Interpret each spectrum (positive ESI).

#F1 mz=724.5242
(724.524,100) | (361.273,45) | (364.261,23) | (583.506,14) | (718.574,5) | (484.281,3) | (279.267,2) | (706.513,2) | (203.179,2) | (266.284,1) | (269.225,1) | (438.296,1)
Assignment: A weak lead: PE O-36:5, C41H74NO7P, [M+H]+. (p = 0.59). Retention 6.8 min.
Peak formulas, by exact mass: m/z 279.267 C19H35O+ | m/z 361.273 C23H37O3+ | m/z 484.281 C25H43NO6P+ | m/z 583.506 C39H67O3+ | m/z 724.524 C41H75NO7P+ precursor

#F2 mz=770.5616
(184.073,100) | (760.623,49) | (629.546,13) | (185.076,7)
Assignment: Tentative composition C43H81NO8P+. Class: Glycerophospholipids. (p = 0.85). Retention 7.3 min.
Peak formulas, by exact mass: m/z 184.073 C5H15NO4P+ | m/z 629.546 C41H73O4+

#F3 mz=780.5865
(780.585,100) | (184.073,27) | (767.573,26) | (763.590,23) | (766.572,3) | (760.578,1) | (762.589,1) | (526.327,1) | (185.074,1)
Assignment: Tentative composition C45H83NO7P+. (p = 0.79). Retention 6.9 min.
Peak formulas, by exact mass: m/z 184.073 C5H15NO4P+ | m/z 763.590 C45H82NO6P+• | m/z 766.572 C44H81NO7P+ (CH2 lost) | m/z 780.585 C45H83NO7P+ precursor

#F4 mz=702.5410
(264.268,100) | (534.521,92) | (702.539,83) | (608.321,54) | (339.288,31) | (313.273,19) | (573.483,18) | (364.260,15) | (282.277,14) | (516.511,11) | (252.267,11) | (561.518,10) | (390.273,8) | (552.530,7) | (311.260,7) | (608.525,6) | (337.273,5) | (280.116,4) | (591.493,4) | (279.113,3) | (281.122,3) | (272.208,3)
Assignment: C39H77NO7P+; most likely C39H76NO7P as [M+H]+. No structure assigned. (p = 0.76). Retention 7.3 min.
Peak formulas, by exact mass: m/z 252.267 C17H34N+ | m/z 264.268 C18H34N+ | m/z 282.277 C18H36NO+ | m/z 313.273 C19H37O3+ | m/z 337.273 C21H37O3+ | m/z 339.288 C21H39O3+ | m/z 364.260 C18H39NO4P+ | m/z 516.511 C35H66NO+ | m/z 534.521 C35H68NO2+ | m/z 573.483 C37H65O4+ | m/z 702.539 C39H77NO7P+ precursor

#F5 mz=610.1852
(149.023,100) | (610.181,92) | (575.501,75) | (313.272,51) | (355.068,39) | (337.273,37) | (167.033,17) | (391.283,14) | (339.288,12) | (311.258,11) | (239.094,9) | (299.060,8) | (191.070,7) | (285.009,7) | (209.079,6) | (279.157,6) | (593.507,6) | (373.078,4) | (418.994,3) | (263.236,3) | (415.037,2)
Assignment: Reads as siloxane background ion. A better scan would help confirm this. (p = 0.93). Retention 7.6 min.

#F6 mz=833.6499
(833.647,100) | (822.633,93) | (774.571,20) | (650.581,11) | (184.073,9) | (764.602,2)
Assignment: Ion formula C47H91N2NaO6P+; adduct and structure open. Retention 7.5 min.

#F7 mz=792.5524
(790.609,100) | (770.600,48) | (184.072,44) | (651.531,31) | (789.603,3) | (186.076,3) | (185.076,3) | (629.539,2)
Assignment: Tentative composition C45H79NO8P+. Retention 7.0 min.

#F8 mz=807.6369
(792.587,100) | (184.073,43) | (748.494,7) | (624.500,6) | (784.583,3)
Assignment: Tentative composition C47H88N2O6P+. A better scan would help confirm this. Retention 6.7 min.

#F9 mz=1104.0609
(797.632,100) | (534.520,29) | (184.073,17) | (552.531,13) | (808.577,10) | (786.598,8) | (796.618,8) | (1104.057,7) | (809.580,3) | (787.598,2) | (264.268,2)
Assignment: Ion formula C70H139N2O6+; adduct and structure open. Another ion of the same compound would help confirm this. Some main peaks are unassigned, so the spectrum may be mixed. Retention 7.2 min.

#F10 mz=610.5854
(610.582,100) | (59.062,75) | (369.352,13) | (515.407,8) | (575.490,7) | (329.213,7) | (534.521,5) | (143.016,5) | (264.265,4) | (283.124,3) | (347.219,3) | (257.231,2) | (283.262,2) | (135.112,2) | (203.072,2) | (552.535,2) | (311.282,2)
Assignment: Reads as inorganic or metal-containing ion. A better scan would help confirm this. (p = 0.78). Retention 7.4 min.

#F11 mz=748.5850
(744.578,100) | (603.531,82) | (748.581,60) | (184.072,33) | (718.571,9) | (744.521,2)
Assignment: Tentative composition C41H83NO8P+. A better scan would help confirm this. (p = 0.73). Retention 7.1 min.
Peak formulas, by exact mass: m/z 184.072 C5H15NO4P+ | m/z 603.531 C39H71O4+ | m/z 718.571 C40H81NO7P+ (CH2O lost) | m/z 748.581 C41H83NO8P+ precursor

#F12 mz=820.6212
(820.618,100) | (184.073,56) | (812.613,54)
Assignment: C48H87NO7P+; most likely C48H86NO7P as [M+H]+. No structure assigned. (p = 0.85). Retention 7.3 min.
Peak formulas, by exact mass: m/z 184.073 C5H15NO4P+ | m/z 820.618 C48H87NO7P+ precursor

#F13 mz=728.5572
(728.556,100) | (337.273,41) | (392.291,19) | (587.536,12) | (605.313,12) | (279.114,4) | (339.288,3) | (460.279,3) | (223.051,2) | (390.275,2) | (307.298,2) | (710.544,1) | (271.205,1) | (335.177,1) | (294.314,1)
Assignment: A weak lead: PE O-36:3, C41H78NO7P, [M+H]+. (p = 0.51). Retention 7.4 min.
Peak formulas, by exact mass: m/z 223.051 C11H12O3P+ | m/z 279.114 C15H20O3P+ | m/z 337.273 C21H37O3+ | m/z 339.288 C21H39O3+ | m/z 390.275 C20H41NO4P+ | m/z 460.279 C23H43NO6P+ | m/z 587.536 C39H71O3+ | m/z 728.556 C41H79NO7P+ precursor

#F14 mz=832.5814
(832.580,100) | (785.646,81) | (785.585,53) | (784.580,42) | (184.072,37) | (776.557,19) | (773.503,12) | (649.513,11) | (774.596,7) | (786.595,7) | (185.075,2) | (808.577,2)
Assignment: Tentative composition C48H83NO8P+. Retention 7.3 min.

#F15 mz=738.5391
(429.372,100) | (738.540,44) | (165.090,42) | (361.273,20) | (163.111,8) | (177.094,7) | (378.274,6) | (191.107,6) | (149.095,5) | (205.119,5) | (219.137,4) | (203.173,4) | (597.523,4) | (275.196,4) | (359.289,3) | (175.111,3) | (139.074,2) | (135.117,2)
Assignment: Tentative composition C42H77NO7P+. Class: Glycerophospholipids. (p = 0.59). Retention 7.0 min.
Peak formulas, by exact mass: m/z 149.095 C10H13O+ | m/z 163.111 C11H15O+ | m/z 165.090 C10H13O2+ | m/z 191.107 C12H15O2+ | m/z 219.137 C14H19O2+ | m/z 361.273 C23H37O3+ | m/z 378.274 C19H41NO4P+ | m/z 429.372 C29H49O2+ | m/z 738.540 C42H77NO7P+ precursor

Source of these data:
Organism: Homo sapiens
Sample metadata: material: plasma
Data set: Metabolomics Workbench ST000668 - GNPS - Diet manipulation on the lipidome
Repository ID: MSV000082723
